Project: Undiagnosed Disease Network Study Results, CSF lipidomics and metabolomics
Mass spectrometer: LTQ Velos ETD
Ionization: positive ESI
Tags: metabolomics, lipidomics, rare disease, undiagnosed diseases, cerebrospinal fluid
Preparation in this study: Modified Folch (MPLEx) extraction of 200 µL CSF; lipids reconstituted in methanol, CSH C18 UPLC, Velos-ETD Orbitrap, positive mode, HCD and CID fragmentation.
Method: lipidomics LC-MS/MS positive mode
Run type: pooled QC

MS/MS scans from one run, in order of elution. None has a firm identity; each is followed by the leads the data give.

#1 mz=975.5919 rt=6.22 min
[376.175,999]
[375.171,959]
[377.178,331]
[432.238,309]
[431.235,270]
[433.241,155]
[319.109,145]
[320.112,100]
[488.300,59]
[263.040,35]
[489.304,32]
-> Ion formula probably C58H87O8P2+. What was isolated is the M+2 isotope of that ion. (p = 0.58)

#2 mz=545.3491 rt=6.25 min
[489.288,999] "C27H42N2O4P+ (C4H8 lost)"
[535.968,312]
[419.066,259]
[510.238,114]
[527.230,43]
-> Ion formula probably C31H50N2O4P+. Another ion of the same compound would help confirm this. (p = 0.70)

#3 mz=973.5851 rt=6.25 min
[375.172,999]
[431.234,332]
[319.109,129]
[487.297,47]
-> Ion formula probably C58H87O8P2+. A better scan would help confirm this. (p = 0.81).
Structure candidates for C29H43O4P [2M+H]+, most likely first: CC(C)(C)c1cc2c(c(C(C)(C)C)c1)OP(=O)(O)Oc1c(cc(C(C)(C)C)cc1C(C)(C)C)C2 (30%) | other (70%)

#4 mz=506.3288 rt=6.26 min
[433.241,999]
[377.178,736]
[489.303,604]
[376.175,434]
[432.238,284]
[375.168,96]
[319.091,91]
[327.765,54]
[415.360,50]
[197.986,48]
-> Ion formula probably C29H47NO4P+. What was isolated is the M+2 isotope of that ion. (p = 0.63)

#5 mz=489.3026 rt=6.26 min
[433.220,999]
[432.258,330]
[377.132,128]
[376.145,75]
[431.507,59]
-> Ion formula probably C29H44O4P+. What was isolated is the M+2 isotope of that ion.

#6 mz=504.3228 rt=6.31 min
[375.172,999] "C21H28O4P+"
[431.234,694] "C25H36O4P+ (C4H11N lost)"
[487.297,211] "C29H44O4P+ (NH3 lost)"
[319.109,55] "C17H20O4P+"
-> Tentatively CC(C)(C)c1cc2c(c(C(C)(C)C)c1)OP(=O)(O)Oc1c(cc(C(C)(C)C)cc1C(C)(C)C)C2 (C29H43O4P, [M+NH4]+). (p = 0.62).
Structure candidates for C29H43O4P [M+NH4]+, most likely first: CC(C)(C)c1cc2c(c(C(C)(C)C)c1)OP(=O)(O)Oc1c(cc(C(C)(C)C)cc1C(C)(C)C)C2 (62%) | other (38%)

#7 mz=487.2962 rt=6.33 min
[375.172,999] "C21H28O4P+"
[319.109,192] "C17H20O4P+"
[431.234,138] "C25H36O4P+ (C4H8 lost)"
-> Tentatively CC(C)(C)c1cc2c(c(C(C)(C)C)c1)OP(=O)(O)Oc1c(cc(C(C)(C)C)cc1C(C)(C)C)C2 (C29H43O4P, [M+H]+). (p = 0.54).
Structure candidates for C29H43O4P [M+H]+, most likely first: CC(C)(C)c1cc2c(c(C(C)(C)C)c1)OP(=O)(O)Oc1c(cc(C(C)(C)C)cc1C(C)(C)C)C2 (54%) | CC(C)(C)c1ccc2c(C(C)(C)C)c1Cc1c(C(C)(C)C)ccc(c1C(C)(C)C)OP(=O)(O)O2 (4%) | COP1(=O)Oc2c(cc(C(C)(C)C)cc2C(C)(C)C)-c2cc(C(C)(C)C)cc(C(C)(C)C)c2O1 (4%) | CC(C)(C)c1cc2c(c(C(C)(C)C)c1)Cc1c(cc(C(C)(C)C)cc1C(C)(C)C)OP(=O)(O)O2 (4%) | other (34%)

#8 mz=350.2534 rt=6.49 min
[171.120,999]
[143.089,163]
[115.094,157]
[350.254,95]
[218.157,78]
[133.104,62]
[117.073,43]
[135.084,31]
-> Ranked ion formulas (unconfirmed): C21H36NOS+, score 0.41. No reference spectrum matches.
